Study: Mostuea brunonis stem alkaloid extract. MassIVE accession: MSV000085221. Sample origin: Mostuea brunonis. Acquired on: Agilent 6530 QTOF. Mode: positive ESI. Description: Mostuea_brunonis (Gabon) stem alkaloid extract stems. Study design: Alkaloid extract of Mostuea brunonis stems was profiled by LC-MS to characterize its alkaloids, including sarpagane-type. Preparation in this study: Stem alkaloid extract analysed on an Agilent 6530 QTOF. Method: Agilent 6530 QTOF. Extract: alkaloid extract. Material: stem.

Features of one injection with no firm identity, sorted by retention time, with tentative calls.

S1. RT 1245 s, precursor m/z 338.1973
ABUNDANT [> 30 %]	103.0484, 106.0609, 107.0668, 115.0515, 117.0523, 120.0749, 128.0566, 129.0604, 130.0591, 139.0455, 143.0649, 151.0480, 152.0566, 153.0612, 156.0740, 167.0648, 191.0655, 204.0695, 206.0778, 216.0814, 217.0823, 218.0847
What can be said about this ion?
No formula scored well. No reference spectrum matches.

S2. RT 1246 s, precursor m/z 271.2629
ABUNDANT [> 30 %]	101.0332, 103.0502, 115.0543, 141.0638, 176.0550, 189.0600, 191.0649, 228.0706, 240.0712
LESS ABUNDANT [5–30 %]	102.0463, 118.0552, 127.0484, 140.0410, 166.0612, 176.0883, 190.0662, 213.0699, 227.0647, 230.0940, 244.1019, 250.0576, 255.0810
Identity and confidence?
Best ion formula, uncertain: C17H35O2+. Some main peaks are unassigned, so the spectrum may be mixed.

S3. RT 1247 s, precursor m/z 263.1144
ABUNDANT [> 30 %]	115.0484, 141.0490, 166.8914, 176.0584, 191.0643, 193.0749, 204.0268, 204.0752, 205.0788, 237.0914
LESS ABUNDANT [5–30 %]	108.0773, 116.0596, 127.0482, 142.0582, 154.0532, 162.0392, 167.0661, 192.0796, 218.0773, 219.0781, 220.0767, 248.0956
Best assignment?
No formula scored well. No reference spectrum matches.

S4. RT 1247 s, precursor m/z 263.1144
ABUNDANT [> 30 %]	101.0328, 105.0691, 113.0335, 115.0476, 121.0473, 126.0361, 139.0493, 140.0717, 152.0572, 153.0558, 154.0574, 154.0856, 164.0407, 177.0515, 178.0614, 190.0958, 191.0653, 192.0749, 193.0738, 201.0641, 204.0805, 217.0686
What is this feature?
Fragments with one fitting formula: 154.0856 C8H12NO2+, 139.0493 C6H7N2O2+, 105.0691 C8H9+. No formula scored well. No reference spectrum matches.

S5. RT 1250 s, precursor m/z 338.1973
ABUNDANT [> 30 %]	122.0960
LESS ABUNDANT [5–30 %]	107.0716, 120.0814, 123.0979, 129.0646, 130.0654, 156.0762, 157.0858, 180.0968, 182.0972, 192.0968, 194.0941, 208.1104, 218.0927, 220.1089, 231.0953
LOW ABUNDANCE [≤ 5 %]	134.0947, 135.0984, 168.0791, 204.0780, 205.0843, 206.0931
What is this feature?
Fragments with one fitting formula: 157.0858 C8H13O3+, 122.0960 C8H12N+. No formula scored well. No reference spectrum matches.

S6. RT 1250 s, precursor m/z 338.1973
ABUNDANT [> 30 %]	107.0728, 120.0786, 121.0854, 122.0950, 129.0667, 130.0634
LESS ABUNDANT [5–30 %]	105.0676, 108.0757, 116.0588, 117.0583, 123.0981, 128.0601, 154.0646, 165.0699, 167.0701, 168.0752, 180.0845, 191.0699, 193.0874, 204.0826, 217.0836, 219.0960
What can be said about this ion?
Fragments with one fitting formula: 167.0701 C9H11O3+, 121.0854 C5H13O3+. No formula scored well. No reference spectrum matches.

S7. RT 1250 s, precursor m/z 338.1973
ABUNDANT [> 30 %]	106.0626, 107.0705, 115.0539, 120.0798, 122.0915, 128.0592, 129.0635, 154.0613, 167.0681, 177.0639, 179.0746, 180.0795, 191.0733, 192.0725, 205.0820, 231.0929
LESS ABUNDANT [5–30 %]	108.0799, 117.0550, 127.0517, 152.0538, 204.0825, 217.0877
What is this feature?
Fragments with one fitting formula: 120.0798 C8H10N+, 115.0539 C9H7+, 108.0799 C7H10N+. Possible markers: 120.0798 (phenylalanine immonium). No formula scored well. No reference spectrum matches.

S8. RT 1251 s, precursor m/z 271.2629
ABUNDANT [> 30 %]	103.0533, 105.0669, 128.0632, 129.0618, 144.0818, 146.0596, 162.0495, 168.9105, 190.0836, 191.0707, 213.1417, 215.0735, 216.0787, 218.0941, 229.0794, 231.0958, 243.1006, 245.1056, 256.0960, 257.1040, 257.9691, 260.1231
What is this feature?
No formula scored well. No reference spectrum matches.

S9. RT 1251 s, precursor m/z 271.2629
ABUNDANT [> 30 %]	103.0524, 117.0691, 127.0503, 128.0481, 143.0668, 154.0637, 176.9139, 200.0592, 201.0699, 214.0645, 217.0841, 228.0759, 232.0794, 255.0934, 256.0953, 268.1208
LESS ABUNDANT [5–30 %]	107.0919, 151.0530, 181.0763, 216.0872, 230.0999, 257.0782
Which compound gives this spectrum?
No formula scored well. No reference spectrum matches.

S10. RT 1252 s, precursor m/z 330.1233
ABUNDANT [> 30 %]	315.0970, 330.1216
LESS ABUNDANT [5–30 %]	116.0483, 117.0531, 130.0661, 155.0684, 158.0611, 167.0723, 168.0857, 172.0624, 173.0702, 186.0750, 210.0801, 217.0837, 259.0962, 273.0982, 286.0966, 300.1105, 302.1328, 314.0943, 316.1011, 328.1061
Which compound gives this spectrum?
Neutral losses: CH2O to 300.1105. No formula scored well. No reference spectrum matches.

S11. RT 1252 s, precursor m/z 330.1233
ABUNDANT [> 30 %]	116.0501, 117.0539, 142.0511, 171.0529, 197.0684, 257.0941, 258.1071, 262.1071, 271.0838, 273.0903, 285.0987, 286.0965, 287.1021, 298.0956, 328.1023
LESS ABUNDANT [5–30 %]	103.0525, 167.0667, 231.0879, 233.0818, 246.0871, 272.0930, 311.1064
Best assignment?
Neutral losses: CH4O to 298.0956. Best ion formula, uncertain: C20H16N3O2+. Some main peaks are unassigned, so the spectrum may be mixed.

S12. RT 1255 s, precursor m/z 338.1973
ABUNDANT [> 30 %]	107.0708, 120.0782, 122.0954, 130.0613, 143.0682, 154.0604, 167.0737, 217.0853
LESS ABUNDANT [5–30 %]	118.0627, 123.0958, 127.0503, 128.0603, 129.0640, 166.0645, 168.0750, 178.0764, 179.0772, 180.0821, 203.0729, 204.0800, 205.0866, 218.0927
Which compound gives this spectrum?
No formula scored well. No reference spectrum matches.

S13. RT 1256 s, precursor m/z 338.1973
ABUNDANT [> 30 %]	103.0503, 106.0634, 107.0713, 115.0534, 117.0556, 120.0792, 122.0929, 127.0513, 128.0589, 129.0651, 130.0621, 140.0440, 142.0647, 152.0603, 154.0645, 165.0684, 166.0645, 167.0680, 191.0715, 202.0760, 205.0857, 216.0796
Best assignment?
Fragments with one fitting formula: 129.0651 C5H9N2O2+, 115.0534 C9H7+, 103.0503 C3H7N2O2+. No formula scored well. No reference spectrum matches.

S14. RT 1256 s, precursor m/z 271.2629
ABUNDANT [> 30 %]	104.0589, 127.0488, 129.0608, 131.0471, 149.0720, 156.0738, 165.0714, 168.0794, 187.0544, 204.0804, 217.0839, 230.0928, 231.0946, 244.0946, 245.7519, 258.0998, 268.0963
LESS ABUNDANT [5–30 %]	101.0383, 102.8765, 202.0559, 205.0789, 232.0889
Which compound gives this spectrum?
No formula scored well. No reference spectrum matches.

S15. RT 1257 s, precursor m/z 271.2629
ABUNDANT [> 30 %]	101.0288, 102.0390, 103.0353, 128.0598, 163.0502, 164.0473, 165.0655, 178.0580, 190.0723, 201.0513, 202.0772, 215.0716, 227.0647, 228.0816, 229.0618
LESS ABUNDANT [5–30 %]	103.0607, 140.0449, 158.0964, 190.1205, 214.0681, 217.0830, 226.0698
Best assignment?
No formula scored well. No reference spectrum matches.

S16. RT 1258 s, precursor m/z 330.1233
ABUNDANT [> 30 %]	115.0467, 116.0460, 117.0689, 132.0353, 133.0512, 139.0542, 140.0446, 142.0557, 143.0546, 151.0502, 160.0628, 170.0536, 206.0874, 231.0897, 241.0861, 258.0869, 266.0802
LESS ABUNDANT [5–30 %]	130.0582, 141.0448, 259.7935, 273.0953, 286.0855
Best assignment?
Fragments with one fitting formula: 140.0446 C5H6N3O2+, 139.0542 C11H7+, 117.0689 C9H9+. No formula scored well. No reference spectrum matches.

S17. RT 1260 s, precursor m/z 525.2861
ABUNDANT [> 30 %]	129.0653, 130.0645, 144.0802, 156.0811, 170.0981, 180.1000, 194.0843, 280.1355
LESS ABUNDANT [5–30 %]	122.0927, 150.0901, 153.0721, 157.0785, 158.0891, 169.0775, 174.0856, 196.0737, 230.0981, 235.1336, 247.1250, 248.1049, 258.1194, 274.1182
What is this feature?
Ion C32H37N4O3+, likely [M+H]+ of C32H36N4O3; structure open. A better scan would help confirm this. (p = 0.76)

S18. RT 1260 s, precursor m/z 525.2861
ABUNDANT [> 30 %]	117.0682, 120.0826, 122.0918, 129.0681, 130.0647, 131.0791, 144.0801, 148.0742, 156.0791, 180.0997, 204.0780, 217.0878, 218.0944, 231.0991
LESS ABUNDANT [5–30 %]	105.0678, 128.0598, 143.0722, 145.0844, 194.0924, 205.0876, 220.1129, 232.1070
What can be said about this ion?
Best ion formula, uncertain: C32H37N4O3+. A better scan would help confirm this. (p = 0.88)

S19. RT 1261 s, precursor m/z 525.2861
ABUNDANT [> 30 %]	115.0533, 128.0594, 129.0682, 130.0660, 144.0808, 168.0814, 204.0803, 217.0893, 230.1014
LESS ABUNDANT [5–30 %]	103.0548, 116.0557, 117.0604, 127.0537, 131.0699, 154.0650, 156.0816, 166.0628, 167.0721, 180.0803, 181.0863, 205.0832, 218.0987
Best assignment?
Best ion formula, uncertain: C32H37N4O3+. A better scan would help confirm this.

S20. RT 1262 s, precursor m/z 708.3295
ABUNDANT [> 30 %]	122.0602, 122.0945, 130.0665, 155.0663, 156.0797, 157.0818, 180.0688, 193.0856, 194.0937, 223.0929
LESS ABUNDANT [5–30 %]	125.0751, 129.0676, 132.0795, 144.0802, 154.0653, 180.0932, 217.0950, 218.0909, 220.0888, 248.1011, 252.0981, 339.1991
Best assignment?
Fragments with one fitting formula: 156.0797 C11H10N+, 144.0802 C10H10N+. No formula scored well. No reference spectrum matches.

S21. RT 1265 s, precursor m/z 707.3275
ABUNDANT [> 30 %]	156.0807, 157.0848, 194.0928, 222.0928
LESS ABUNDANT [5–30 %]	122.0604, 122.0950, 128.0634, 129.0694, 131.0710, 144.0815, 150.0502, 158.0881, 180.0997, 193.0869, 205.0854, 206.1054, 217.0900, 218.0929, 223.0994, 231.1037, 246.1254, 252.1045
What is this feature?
Fragments with one fitting formula: 156.0807 C11H10N+, 129.0694 C10H9+. No formula scored well. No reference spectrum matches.

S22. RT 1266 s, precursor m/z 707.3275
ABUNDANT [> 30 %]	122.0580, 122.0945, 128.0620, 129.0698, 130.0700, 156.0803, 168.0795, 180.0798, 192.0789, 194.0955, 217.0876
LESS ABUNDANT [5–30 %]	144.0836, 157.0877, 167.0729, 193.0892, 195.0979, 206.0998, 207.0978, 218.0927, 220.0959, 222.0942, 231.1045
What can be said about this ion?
Fragments with one fitting formula: 156.0803 C11H10N+, 129.0698 C10H9+. No formula scored well. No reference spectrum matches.
